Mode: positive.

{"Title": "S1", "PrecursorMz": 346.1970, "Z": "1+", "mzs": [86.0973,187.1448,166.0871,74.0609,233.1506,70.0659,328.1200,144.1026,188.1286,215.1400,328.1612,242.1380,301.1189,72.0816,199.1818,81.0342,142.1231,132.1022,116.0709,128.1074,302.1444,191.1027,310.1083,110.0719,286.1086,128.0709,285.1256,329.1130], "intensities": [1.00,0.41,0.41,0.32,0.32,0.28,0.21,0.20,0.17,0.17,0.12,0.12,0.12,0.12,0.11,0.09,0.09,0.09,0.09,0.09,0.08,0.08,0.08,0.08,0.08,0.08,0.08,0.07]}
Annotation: Best ion formula, uncertain: C15H28N3O6+. (p = 0.54). Observed at 7.8 min.
Annotated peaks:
- m/z 233.1506 C10H21N2O4+ (loss of C5H7NO2)
- m/z 215.1400 C10H19N2O3+ (loss of C5H9NO3)
- m/z 199.1818 C11H23N2O+ (loss of C4H5NO5)
- m/z 191.1027 C7H15N2O4+ (loss of C8H13NO2)
- m/z 188.1286 C9H18NO3+ (loss of C6H10N2O3)
- m/z 187.1448 C9H19N2O2+ (loss of C6H9NO4)
- m/z 166.0871 C9H12NO2+ (loss of C6H16N2O4)
- m/z 144.1026 C7H14NO2+
- m/z 142.1231 C8H16NO+
- m/z 132.1022 C6H14NO2+
- m/z 128.1074 C7H14NO+
- m/z 128.0709 C6H10NO2+
- m/z 116.0709 C5H10NO2+
- m/z 110.0719 C5H8N3+
- m/z 86.0973 C5H12N+
- m/z 81.0342 C5H5O+
- m/z 74.0609 C3H8NO+
- m/z 72.0816 C4H10N+
- m/z 70.0659 C4H8N+

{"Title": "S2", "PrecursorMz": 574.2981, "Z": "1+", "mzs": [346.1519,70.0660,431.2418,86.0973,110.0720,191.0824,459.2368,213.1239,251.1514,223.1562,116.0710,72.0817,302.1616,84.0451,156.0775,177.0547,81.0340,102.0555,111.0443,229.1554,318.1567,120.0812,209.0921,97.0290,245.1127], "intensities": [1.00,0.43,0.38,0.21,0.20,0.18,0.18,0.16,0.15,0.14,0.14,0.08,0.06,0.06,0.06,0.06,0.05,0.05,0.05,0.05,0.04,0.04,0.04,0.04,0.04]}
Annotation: C27H40N7O7+; most likely C27H39N7O7 as [M+H]+. No structure assigned. (p = 0.82). Observed at 7.8 min.
Annotated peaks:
- m/z 459.2368 C22H31N6O5+ (loss of C5H9NO2)
- m/z 431.2418 C21H31N6O4+ (loss of C6H9NO3)
- m/z 346.1519 C16H20N5O4+
- m/z 251.1514 C12H19N4O2+
- m/z 229.1554 C11H21N2O3+
- m/z 223.1562 C11H19N4O+
- m/z 213.1239 C10H17N2O3+
- m/z 191.0824 C10H11N2O2+
- m/z 177.0547 C10H9O3+
- m/z 156.0775 C6H10N3O2+
- m/z 120.0812 C8H10N+
- m/z 116.0710 C5H10NO2+
- m/z 111.0443 C6H7O2+
- m/z 110.0720 C5H8N3+
- m/z 102.0555 C4H8NO2+
- m/z 97.0290 C5H5O2+
- m/z 86.0973 C5H12N+
- m/z 84.0451 C4H6NO+
- m/z 81.0340 C5H5O+
- m/z 72.0817 C4H10N+
- m/z 70.0660 C4H8N+

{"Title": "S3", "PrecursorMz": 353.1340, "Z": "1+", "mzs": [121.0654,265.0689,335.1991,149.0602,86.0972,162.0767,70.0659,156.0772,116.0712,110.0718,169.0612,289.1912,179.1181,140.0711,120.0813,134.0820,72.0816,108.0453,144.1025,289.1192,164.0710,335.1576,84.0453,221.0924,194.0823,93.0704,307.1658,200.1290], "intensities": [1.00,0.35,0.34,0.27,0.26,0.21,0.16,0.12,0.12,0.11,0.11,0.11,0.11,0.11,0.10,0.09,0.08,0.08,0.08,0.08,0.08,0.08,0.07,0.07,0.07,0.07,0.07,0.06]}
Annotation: Best ion formula, uncertain: C16H21N2O7+. This ion alone may not settle the call. (p = 0.82). Observed at 7.8 min.
Annotated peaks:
- m/z 289.1192 C15H17N2O4+ (loss of CH2O2 + H2O)
- m/z 221.0924 C11H13N2O3+ (loss of C5H8O4)
- m/z 200.1290 C10H18NO3+ (loss of C6H3NO4)
- m/z 194.0823 C10H12NO3+ (loss of C6H9NO4)
- m/z 179.1181 C10H15N2O+ (loss of C6H6O6)
- m/z 169.0612 C7H9N2O3+ (loss of C9H12O4)
- m/z 164.0710 C9H10NO2+ (loss of C7H11NO5)
- m/z 162.0767 C6H12NO4+ (loss of C10H9NO3)
- m/z 149.0602 C9H9O2+
- m/z 144.1025 C7H14NO2+
- m/z 140.0711 C7H10NO2+
- m/z 134.0820 C5H12NO3+
- m/z 121.0654 C8H9O+
- m/z 120.0813 C8H10N+
- m/z 116.0712 C5H10NO2+
- m/z 108.0453 C6H6NO+
- m/z 93.0704 C7H9+
- m/z 86.0972 C5H12N+
- m/z 84.0453 C4H6NO+
- m/z 72.0816 C4H10N+
- m/z 70.0659 C4H8N+

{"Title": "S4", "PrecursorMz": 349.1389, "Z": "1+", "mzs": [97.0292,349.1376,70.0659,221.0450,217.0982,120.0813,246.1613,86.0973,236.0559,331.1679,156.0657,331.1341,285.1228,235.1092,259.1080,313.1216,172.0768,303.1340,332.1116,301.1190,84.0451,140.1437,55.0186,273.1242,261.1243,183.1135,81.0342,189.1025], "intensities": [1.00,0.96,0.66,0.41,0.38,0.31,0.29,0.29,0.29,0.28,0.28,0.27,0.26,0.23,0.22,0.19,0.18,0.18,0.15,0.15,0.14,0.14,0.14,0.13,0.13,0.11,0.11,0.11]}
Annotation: Losses from the precursor: CH2O2 to 303.1340, C5H8O4 to 217.0982. Formula candidates: C17H21N2O6+ (73% of fragment height). If right, neutral C17H20N2O6, [M+H]+. Assuming C17H21N2O6+: peaks explained: 301.1190 C16H17N2O4+, 273.1242 C15H17N2O3+, 261.1243 C14H17N2O3+, 259.1080 C14H15N2O3+, 236.0559 C11H10NO5+, 235.1092 C12H15N2O3+, 221.0450 C11H9O5+, 217.0982 C12H13N2O2+, 189.1025 C11H13N2O+, 183.1135 C9H15N2O2+, 172.0768 C11H10NO+, 156.0657 C7H10NO3+, 120.0813 C8H10N+, 97.0292 C5H5O2+, 86.0973 C5H12N+, 84.0451 C4H6NO+, 81.0342 C5H5O+, 70.0659 C4H8N+, 55.0186 C3H3O+. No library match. Observed at 7.8 min.

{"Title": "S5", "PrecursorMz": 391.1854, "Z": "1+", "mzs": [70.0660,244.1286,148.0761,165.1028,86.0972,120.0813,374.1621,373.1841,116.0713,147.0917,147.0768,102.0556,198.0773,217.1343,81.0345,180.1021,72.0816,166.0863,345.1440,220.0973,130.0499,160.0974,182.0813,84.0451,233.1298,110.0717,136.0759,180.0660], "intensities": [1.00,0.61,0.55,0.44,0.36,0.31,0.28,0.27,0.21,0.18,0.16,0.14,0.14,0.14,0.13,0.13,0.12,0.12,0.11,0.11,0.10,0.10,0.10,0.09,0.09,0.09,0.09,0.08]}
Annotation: By mass alone: 165.1028 C9H13N2O+, 160.0974 C7H14NO3+, 147.0917 C9H11N2+, 147.0768 C5H11N2O3+, 130.0499 C5H8NO3+, 120.0813 C8H10N+, 116.0713 C5H10NO2+, 110.0717 C5H8N3+, 102.0556 C4H8NO2+, 86.0972 C5H12N+, 84.0451 C4H6NO+, 72.0816 C4H10N+, 70.0660 C4H8N+. No confident formula. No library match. Observed at 7.8 min.

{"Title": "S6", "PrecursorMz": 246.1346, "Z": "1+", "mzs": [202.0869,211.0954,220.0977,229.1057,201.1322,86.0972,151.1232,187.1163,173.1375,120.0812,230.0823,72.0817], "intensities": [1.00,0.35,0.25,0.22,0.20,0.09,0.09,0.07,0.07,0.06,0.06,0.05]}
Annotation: Best ion formula, uncertain: C11H20NO5+. This scan alone may not settle the call. Some main peaks are unassigned, so the spectrum may be mixed. Observed at 7.8 min.

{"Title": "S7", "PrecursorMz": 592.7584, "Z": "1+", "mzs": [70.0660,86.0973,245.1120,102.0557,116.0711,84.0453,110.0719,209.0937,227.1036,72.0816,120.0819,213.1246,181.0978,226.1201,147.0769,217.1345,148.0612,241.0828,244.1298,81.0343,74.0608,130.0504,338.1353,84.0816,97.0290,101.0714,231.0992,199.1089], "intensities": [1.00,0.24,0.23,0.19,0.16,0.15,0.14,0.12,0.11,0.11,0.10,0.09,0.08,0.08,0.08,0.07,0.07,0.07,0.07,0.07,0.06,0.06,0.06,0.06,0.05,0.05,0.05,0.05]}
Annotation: By mass alone: 148.0612 C5H10NO4+, 147.0769 C5H11N2O3+, 130.0504 C5H8NO3+, 120.0819 C8H10N+, 116.0711 C5H10NO2+, 110.0719 C5H8N3+, 102.0557 C4H8NO2+, 101.0714 C4H9N2O+, 97.0290 C5H5O2+, 86.0973 C5H12N+, 84.0816 C5H10N+, 84.0453 C4H6NO+, 81.0343 C5H5O+, 74.0608 C3H8NO+, 72.0816 C4H10N+, 70.0660 C4H8N+. No confident formula. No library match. Observed at 7.8 min.

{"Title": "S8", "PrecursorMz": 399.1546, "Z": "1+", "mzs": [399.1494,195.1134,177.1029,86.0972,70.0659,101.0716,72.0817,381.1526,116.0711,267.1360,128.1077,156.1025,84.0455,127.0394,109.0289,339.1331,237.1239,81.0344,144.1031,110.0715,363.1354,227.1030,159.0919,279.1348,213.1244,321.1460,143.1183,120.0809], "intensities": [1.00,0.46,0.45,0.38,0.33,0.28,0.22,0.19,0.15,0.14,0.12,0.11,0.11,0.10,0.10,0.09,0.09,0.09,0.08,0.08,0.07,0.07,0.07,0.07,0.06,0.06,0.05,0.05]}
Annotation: Losses from the precursor: 2 H2O to 363.1354. Formula candidates: C21H23N2O6+ (83% of fragment height). If right, neutral C21H22N2O6, [M+H]+. Assuming C21H23N2O6+: peaks explained: 363.1354 C21H19N2O4+, 279.1348 C14H19N2O4+, 267.1360 C13H19N2O4+, 237.1239 C12H17N2O3+, 227.1030 C10H15N2O4+, 213.1244 C10H17N2O3+, 195.1134 C10H15N2O2+, 177.1029 C10H13N2O+, 159.0919 C10H11N2+, 156.1025 C8H14NO2+, 144.1031 C7H14NO2+, 143.1183 C7H15N2O+, 128.1077 C7H14NO+, 127.0394 C6H7O3+, 120.0809 C8H10N+, 116.0711 C5H10NO2+, 109.0289 C6H5O2+, 101.0716 C4H9N2O+, 86.0972 C5H12N+, 84.0455 C4H6NO+, 81.0344 C5H5O+, 72.0817 C4H10N+, 70.0659 C4H8N+. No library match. Observed at 7.8 min.

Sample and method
Source given for the study: cereal vinegar sediment (food)
Instrument: Q Exactive HF-X
Preparation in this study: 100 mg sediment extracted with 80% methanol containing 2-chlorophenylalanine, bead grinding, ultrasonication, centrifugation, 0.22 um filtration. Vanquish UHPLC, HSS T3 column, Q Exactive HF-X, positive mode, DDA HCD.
Run details: method: positive mode, HSS T3, Q Exactive HF-X; extract: 80% methanol; material: cereal vinegar sediment
Title: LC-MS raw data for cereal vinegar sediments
Keywords: cereal vinegar sediment, LC-MS
MassIVE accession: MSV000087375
